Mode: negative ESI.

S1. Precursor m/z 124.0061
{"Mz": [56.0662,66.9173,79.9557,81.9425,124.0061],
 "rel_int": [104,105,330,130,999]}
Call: Likely inorganic or metal-containing ion. Elutes at 695 s. Collision energy 35.

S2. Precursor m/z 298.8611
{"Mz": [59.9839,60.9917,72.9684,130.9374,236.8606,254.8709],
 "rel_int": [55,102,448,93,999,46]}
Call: Likely inorganic or metal-containing ion. Elutes at 987 s. Collision energy 35.

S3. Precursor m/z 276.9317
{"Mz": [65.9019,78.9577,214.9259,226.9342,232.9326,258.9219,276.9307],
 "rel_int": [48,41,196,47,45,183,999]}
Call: Likely inorganic or metal-containing ion. Elutes at 812 s. Collision energy 35.

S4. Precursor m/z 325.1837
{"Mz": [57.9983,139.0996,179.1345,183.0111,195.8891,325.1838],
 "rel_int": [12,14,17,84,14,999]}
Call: Best ion formula, uncertain: C18H29O3S-. Elutes at 1429 s. Collision energy 35.

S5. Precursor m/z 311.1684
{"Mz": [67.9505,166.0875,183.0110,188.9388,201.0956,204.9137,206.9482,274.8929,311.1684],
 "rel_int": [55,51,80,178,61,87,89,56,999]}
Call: Ion C17H27O3S-, likely [M-H]- of C17H28O3S; structure open. The spectrum may be mixed. Elutes at 1147 s. Collision energy 35.

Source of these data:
Species: Mus musculus
Instrument: Thermo Q Exactive Orbitrap
Preparation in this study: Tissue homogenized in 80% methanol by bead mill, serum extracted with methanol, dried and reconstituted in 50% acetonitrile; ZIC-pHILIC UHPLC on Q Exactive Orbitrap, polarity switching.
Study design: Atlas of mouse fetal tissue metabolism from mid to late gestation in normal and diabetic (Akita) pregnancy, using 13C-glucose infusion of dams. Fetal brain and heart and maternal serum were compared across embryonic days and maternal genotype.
Sample metadata: genotype: Akita diabetic dam; material: fetal heart; health: diabetic pregnancy (hyperglycemic); treatment: 13C-glucose infusion of dam for 3 hours; time: embryonic day 12
Data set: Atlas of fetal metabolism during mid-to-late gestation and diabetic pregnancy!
